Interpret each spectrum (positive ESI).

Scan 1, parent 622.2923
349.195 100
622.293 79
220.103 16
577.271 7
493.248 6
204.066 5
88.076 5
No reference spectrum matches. No formula scored well. Elutes at 8.1 min.

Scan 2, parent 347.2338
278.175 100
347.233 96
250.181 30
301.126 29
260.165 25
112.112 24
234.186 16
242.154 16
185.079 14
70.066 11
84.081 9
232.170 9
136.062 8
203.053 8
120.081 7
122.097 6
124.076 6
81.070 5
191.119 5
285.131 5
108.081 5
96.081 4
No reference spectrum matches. Candidate ion formulas, none certain: C20H31N2O3+ (score 0.22, explains 77%). Low-mass fragments fit 136.062 C5H6N5+, 124.076 C7H10NO+, 122.097 C8H12N+, 120.081 C8H10N+, 112.112 C7H14N+, 84.081 C5H10N+, 81.070 C6H9+, 70.066 C4H8N+. Elutes at 8.1 min.

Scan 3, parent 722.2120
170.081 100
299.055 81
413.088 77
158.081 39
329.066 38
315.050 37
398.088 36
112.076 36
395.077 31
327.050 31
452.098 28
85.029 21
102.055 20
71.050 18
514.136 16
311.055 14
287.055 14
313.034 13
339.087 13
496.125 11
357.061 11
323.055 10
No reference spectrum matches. No formula scored well. Low-mass fragments fit 170.081 C8H12NO3+, 158.081 C7H12NO3+, 112.076 C6H10NO+, 102.055 C4H8NO2+, 85.029 C4H5O2+, 71.050 C4H7O+. Elutes at 8.1 min.

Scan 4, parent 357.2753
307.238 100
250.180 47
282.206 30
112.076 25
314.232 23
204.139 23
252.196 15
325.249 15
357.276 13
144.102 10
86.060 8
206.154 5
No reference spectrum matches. Candidate ion formulas, none certain: C19H37N2O4+ (score 0.22, explains 75%). Neutral losses: CH4O to 325.249. Low-mass fragments fit 144.102 C7H14NO2+, 112.076 C6H10NO+, 86.060 C4H8NO+. Elutes at 8.3 min.

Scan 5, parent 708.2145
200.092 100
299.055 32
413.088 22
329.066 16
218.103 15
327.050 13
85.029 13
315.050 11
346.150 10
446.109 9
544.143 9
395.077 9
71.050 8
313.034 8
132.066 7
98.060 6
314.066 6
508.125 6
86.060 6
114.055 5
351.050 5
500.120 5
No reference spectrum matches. Candidate ion formulas, none certain: C32H38NO17+ (score 0.87, explains 97%). If C32H38NO17+: assigned ions: 500.120 C24H22NO11+, 446.109 C21H20NO10+, 413.088 C21H17O9+, 395.077 C21H15O8+, 351.050 C19H11O7+, 346.150 C15H24NO8+, 329.066 C17H13O7+, 327.050 C17H11O7+, 315.050 C16H11O7+, 314.066 C16H12NO6+, 313.034 C16H9O7+, 299.055 C16H11O6+, 218.103 C9H16NO5+, 200.092 C9H14NO4+, 85.029 C4H5O2+, 71.050 C4H7O+. Elutes at 8.0 min.

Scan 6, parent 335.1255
271.108 100 C15H15N2O3+ (CH2O2 + H2O lost)
117.037 82
243.113 34 C14H15N2O2+ (C2H4O4 lost)
122.027 31
287.103 21 C15H15N2O4+ (CH4O2 lost)
299.103 21 C16H15N2O4+ (2 H2O lost)
206.085 20 C14H10N2+•
317.114 18 C16H17N2O5+ (H2O lost)
229.098 16 C13H13N2O2+
84.045 16 C4H6NO+
215.118 16 C13H15N2O+
245.092 13 C13H13N2O3+ (C3H6O3 lost)
335.125 12 C16H19N2O6+ precursor
257.093 11 C14H13N2O3+ (C2H6O3 lost)
85.065 10 C5H9O+
289.118 10 C15H17N2O4+ (CH2O2 lost)
198.092 10 C13H12NO+
130.050 7 C5H8NO3+
227.082 7 C13H11N2O2+
189.058 7
281.092 6 C16H13N2O3+ (3 H2O lost)
201.103 5 C12H13N2O+
Ion C16H19N2O6+, likely [M+H]+ of C16H18N2O6; structure open. Estimated probability 0.80. Elutes at 8.1 min.

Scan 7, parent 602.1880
396.109 100 C21H18NO7+
422.124 86 C23H20NO7+
378.098 50 C21H16NO6+
584.177 48 C29H30NO12+ (H2O lost)
299.055 46 C16H11O6+
325.071 30 C18H13O6+
337.071 24 C19H13O6+
558.162 20 C27H28NO12+ (C2H4O lost)
315.050 18 C16H11O7+
351.086 17 C20H15O6+
335.079 9
313.070 9 C17H13O6+
404.113 9 C23H18NO6+
353.065 6 C19H13O7+
379.081 5 C21H15O7+
136.076 4 C8H10NO+
296.151 4 C15H22NO5+
Best ion formula, uncertain: C29H32NO13+. Estimated probability 0.68. Elutes at 8.0 min.

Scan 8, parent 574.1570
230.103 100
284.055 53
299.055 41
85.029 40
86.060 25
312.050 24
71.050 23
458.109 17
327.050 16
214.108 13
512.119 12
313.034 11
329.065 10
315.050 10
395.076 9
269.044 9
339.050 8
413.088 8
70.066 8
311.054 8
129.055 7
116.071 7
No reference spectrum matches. Candidate ion formulas, none certain: C27H28NO13+ (score 0.68, explains 100%). If C27H28NO13+: fragment formulas: 512.119 C25H22NO11+, 458.109 C22H20NO10+, 413.088 C21H17O9+, 395.076 C21H15O8+, 339.050 C18H11O7+, 329.065 C17H13O7+, 327.050 C17H11O7+, 315.050 C16H11O7+, 313.034 C16H9O7+, 312.050 C16H10NO6+, 311.054 C17H11O6+, 299.055 C16H11O6+, 284.055 C15H10NO5+, 269.044 C15H9O5+, 230.103 C10H16NO5+, 214.108 C10H16NO4+, 129.055 C6H9O3+, 85.029 C4H5O2+, 71.050 C4H7O+. Elutes at 7.9 min.

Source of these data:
Organism listed for the study: Solanum lycopersicum
MS platform: Q Exactive
This injection: extract: methanol-water (1:1); material: soil; method: Scherzo column, positive ESI, Q Exactive
Study: Tomato Endophyte Positive Mode
MassIVE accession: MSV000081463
